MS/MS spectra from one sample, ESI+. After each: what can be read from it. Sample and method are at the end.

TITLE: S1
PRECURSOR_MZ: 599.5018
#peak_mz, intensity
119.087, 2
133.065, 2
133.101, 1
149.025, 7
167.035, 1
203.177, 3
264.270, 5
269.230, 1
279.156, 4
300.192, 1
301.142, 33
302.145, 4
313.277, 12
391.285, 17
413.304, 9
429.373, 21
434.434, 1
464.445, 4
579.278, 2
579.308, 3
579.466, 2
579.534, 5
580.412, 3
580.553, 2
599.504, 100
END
Ion formula probably C39H67O4+. Observed at 5.4 min.

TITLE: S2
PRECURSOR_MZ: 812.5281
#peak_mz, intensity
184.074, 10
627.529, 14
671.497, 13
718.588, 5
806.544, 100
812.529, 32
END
Ion formula probably C47H75NO8P+. This scan alone may not settle the call. Some main peaks are unassigned, so the spectrum may be mixed. Observed at 5.7 min.

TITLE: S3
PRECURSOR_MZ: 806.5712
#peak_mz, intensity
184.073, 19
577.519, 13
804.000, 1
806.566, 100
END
Likely formula C46H80NO8P ([M+H]+, ion C46H81NO8P+). Class: Glycerophospholipids. (p = 0.87). Observed at 5.8 min.
Peak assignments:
  806.566 = C46H81NO8P+ (precursor)
  577.519 = C37H69O4+
  184.073 = C5H15NO4P+

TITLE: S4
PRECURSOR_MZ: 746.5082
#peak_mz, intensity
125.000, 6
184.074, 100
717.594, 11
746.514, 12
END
Ion formula probably C43H73NO7P+. (p = 0.65). Observed at 6.1 min.
Peak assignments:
  746.514 = C43H73NO7P+ (precursor)
  184.074 = C5H15NO4P+
  125.000 = C2H6O4P+

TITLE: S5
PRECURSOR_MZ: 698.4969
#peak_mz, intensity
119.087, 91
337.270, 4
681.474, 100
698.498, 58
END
Ion formula probably C42H68NO7+. (p = 0.58). Observed at 6.1 min.
Chance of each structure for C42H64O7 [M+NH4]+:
  CCCCCCCCCCCCCCCCCC(=O)OCC(O)C1OC(c2ccc(C)c(C)c2)OC2COC(c3ccc(C)c(C)c3)OC21 (14%)
  not listed (86%)
Peak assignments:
  698.498 = C42H68NO7+ (precursor)
  681.474 = C42H65O7+ (loss of NH3)
  119.087 = C9H11+

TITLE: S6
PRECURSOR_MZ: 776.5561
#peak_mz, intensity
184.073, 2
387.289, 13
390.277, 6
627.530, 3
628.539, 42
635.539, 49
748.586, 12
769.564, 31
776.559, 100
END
Composition C45H79NO7P+; not identified further. Observed at 6.7 min.

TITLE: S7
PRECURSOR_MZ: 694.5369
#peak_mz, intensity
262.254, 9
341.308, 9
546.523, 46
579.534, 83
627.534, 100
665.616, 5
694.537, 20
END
Ion formula probably C37H77NO8P+. Observed at 6.9 min.

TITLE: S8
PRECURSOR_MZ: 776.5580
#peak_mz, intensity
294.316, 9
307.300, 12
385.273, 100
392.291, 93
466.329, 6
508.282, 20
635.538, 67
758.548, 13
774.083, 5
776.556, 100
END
A weak lead: PE O-40:7, C45H78NO7P, [M+H]+. (p = 0.51). Observed at 7.1 min.
Peak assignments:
  776.556 = C45H79NO7P+ (precursor)
  758.548 = C45H77NO6P+ (loss of H2O)
  508.282 = C27H43NO6P+
  466.329 = C23H49NO6P+
  392.291 = C20H43NO4P+
  307.300 = C21H39O+
  294.316 = C20H40N+

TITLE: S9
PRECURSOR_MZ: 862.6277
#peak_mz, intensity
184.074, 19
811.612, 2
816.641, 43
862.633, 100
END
Ion formula probably C50H89NO8P+. Observed at 7.3 min.

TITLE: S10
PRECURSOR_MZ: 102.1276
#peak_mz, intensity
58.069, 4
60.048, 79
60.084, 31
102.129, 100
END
Ion formula probably C6H16N+. Observed at 7.3 min.

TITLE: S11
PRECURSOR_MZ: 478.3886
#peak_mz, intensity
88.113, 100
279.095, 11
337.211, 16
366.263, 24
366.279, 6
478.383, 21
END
Ion formula probably C29H52NO4+. This scan alone may not settle the call. Observed at 7.3 min.

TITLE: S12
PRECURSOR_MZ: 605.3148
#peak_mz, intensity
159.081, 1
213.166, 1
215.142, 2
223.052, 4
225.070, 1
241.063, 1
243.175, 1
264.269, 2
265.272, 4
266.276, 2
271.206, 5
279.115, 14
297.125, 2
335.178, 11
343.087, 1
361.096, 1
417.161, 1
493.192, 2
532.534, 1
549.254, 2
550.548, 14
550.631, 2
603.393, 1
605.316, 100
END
[M+H]+ of C33H50O6P2, probably Bis (2,4-di-tert-butylphenyl) pentaerythritol diphosphite, CC(C)(C)c1ccc(OP2OCC3(CO2)COP(Oc2ccc(C(C)(C)C)cc2C(C)(C)C)OC3)c(C(C)(C)C)c1. Class: Benzene and substituted derivatives. (p = 0.74). Observed at 7.4 min.
Chance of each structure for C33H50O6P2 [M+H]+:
  Bis (2,4-di-tert-butylphenyl) pentaerythritol diphosphite, CC(C)(C)c1ccc(OP2OCC3(CO2)COP(Oc2ccc(C(C)(C)C)cc2C(C)(C)C)OC3)c(C(C)(C)C)c1 (74%)
  not listed (26%)
Peak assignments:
  605.316 = C33H51O6P2+ (precursor)
  549.254 = C29H43O6P2+ (loss of C4H8)
  493.192 = C25H35O6P2+ (loss of C8H16)
  417.161 = C19H31O6P2+ (loss of C14H20)
  361.096 = C15H23O6P2+
  343.087 = C15H21O5P2+
  335.178 = C19H28O3P+
  279.115 = C15H20O3P+
  271.206 = C19H27O+
  243.175 = C17H23O+
  223.052 = C11H12O3P+
  159.081 = C11H11O+

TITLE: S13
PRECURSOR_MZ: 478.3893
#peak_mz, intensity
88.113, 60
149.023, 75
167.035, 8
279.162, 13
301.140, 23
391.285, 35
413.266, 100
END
Ion formula probably C29H52NO4+. This spectrum alone may not be enough to confirm it. Observed at 7.6 min.

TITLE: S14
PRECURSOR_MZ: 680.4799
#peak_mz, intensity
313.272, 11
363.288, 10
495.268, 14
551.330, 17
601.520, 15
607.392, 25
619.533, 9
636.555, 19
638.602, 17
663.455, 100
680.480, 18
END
Tentatively Tris(2,4-di-tert-butylphenyl)phosphate, CC(C)(C)c1ccc(OP(=O)(Oc2ccc(C(C)(C)C)cc2C(C)(C)C)Oc2ccc(C(C)(C)C)cc2C(C)(C)C)c(C(C)(C)C)c1 (C42H63O4P, [M+NH4]+). Class: Organic phosphoric acids and derivatives. (p = 0.69). Observed at 7.7 min.
Chance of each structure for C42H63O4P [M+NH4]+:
  Tris(2,4-di-tert-butylphenyl)phosphate, CC(C)(C)c1ccc(OP(=O)(Oc2ccc(C(C)(C)C)cc2C(C)(C)C)Oc2ccc(C(C)(C)C)cc2C(C)(C)C)c(C(C)(C)C)c1 (69%)
  not listed (31%)
Peak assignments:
  680.480 = C42H67NO4P+ (precursor)
  663.455 = C42H64O4P+ (loss of NH3)
  607.392 = C38H56O4P+ (loss of C4H11N)
  601.520 = C42H67NO+•
  551.330 = C34H48O4P+ (loss of C8H19N)
  495.268 = C30H40O4P+ (loss of C12H27N)

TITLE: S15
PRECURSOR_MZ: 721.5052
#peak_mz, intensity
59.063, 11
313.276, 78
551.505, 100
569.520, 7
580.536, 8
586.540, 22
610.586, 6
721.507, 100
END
Ion formula probably C44H70N2O4P+. Another ion of the same compound would help confirm this. Observed at 7.8 min.

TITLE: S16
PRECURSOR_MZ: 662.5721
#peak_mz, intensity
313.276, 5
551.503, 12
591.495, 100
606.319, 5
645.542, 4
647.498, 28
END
Composition C41H76NO5+; not identified further. This scan alone may not settle the call. Observed at 7.8 min.

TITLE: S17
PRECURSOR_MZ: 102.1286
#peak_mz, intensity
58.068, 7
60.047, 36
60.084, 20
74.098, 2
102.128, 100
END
Ion formula probably C6H16N+. Observed at 8.5 min.

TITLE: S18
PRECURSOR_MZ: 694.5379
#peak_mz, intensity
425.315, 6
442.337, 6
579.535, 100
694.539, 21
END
Composition C37H77NO8P+; not identified further. Observed at 8.6 min.

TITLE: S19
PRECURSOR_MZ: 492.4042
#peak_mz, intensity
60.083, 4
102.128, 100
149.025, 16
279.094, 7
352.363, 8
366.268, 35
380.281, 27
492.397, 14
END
Ion formula probably C30H54NO4+. This spectrum alone may not be enough to confirm it. (p = 0.64). Observed at 8.8 min.
Peak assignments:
  380.281 = C22H38NO4+ (loss of C8H16)
  149.025 = C8H5O3+

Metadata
Organism: Mus musculus
Run details: time: 1 year old; genotype: ABCA1/ABCG1 double knockout, macrophage specific (LysM Cre); method: QTOF positive mode; material: retinal tissue; sex: female
Title: Metabolomics Workbench ST000681 - GNPS - Retinal tissue knockout to study efflux of cholesterol (AGCA1/G1 double KO - TY and LysM cre)
